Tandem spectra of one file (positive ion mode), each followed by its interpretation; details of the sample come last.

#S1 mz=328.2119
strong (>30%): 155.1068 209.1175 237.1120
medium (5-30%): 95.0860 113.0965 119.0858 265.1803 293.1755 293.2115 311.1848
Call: C17H30NO5+; most likely C17H26O5 as [M+NH4]+. No structure assigned. This scan alone may not settle the call. Observed at 9.3 min.
Peaks: m/z 95.0860 C7H11+ | m/z 113.0965 C7H13O+ | m/z 119.0858 C9H11+ | m/z 155.1068 C9H15O2+ | m/z 209.1175 C12H17O3+ | m/z 265.1803 C16H25O3+ loss of CH5NO2 | m/z 293.1755 C17H25O4+ loss of H2O + NH3

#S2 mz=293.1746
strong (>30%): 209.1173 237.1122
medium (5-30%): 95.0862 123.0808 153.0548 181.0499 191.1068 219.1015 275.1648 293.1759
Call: C17H25O4+; most likely C17H24O4 as [M+H]+. No structure assigned. Observed at 9.2 min.
Peaks: m/z 95.0862 C7H11+ | m/z 123.0808 C8H11O+ | m/z 153.0548 C8H9O3+ | m/z 181.0499 C9H9O4+ | m/z 191.1068 C12H15O2+ | m/z 209.1173 C12H17O3+ loss of C5H8O | m/z 219.1015 C13H15O3+ loss of C4H10O | m/z 237.1122 C13H17O4+ loss of C4H8 | m/z 275.1648 C17H23O3+ loss of H2O | m/z 293.1759 precursor

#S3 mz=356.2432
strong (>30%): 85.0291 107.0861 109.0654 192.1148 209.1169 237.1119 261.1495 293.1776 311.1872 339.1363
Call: C19H34NO5+; most likely C19H30O5 as [M+NH4]+. No structure assigned. This scan alone may not settle the call. Observed at 9.3 min.
Peaks: m/z 85.0291 C4H5O2+ | m/z 107.0861 C8H11+ | m/z 109.0654 C7H9O+ | m/z 192.1148 C12H16O2+• | m/z 261.1495 C16H21O3+ loss of C3H13NO2 | m/z 311.1872 C17H27O5+ loss of C2H7N

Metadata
Acquired on: Q Exactive
Preparation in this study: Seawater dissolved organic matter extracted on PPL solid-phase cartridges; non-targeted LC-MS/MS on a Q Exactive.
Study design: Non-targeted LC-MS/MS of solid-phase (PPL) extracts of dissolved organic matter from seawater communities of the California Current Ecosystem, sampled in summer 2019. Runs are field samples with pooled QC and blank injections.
Sample: run type: pooled QC
Dataset: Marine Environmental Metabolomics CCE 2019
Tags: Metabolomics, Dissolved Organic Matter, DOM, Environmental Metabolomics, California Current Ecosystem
